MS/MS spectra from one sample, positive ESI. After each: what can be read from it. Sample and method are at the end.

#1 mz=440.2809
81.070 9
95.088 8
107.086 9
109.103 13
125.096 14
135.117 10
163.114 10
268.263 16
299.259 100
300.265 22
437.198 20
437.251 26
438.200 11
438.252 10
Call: Tentative formulas, best first: C24H42NO4S+ 0.09. Precursor loses C2H8NO4P to 299.259. Small ions: 135.117 C10H15+, 107.086 C8H11+, 81.070 C6H9+. RT 6.7 min.

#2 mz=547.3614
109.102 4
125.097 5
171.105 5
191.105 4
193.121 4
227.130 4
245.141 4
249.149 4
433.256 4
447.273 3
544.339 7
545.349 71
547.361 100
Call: Small ions: 125.097 C8H13O+, 109.102 C8H13+. RT 6.8 min.

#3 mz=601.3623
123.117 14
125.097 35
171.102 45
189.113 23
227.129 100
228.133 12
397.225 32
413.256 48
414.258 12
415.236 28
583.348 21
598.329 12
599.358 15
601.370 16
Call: Tentative formulas, best first: C37H49N2O5+ 0.17. Precursor loses H2O to 583.348. Small ions: 125.097 C8H13O+, 123.117 C9H15+. RT 6.8 min.

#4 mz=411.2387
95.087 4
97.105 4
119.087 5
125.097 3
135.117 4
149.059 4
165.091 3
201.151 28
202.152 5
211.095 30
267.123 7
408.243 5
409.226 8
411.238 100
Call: The ion is C20H36NaO7+. A better scan would help confirm this. RT 6.6 min.

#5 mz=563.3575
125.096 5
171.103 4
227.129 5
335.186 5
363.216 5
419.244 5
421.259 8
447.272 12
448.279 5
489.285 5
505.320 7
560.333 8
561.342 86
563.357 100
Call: Tentative formulas, best first: C32H51O8+ 0.86; C33H47N4O4+ 0.12. If C32H51O8+: fragments: 489.285 C28H41O7+, 447.272 C26H39O6+, 421.259 C24H37O6+, 419.244 C24H35O6+, 363.216 C21H31O5+, 335.186 C19H27O5+, 227.129 C12H19O4+, 171.103 C9H15O3+, 125.096 C8H13O+. RT 6.5 min.

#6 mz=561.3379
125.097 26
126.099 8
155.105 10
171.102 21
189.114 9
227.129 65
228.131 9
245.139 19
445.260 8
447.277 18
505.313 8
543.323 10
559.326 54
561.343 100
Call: Best ion formula, uncertain: C30H50NaO8+. The call may need more than this one scan. RT 6.7 min.

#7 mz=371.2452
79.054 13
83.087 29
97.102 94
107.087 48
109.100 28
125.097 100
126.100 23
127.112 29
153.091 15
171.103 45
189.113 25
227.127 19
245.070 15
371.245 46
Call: Small ions: 127.112 C8H15O+, 125.097 C8H13O+, 97.102 C7H13+, 83.087 C6H11+, 79.054 C6H7+. RT 6.7 min.

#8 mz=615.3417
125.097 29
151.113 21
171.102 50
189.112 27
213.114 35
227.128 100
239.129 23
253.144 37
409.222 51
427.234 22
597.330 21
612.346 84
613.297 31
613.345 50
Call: Precursor loses H2O to 597.330. Small ions: 151.113 C10H15O+, 125.097 C8H13O+. RT 6.5 min.

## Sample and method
Organism or sample type: Homo sapiens
Acquired on: maXis
Preparation in this study: C18 reversed-phase UPLC coupled to a Bruker Daltonics maXis Impact QTOF mass spectrometer for untargeted metabolomics.
Method: C18 RP-UPLC, Bruker maXis Impact
Data set: ONR Fecal match - ONR Plasma match
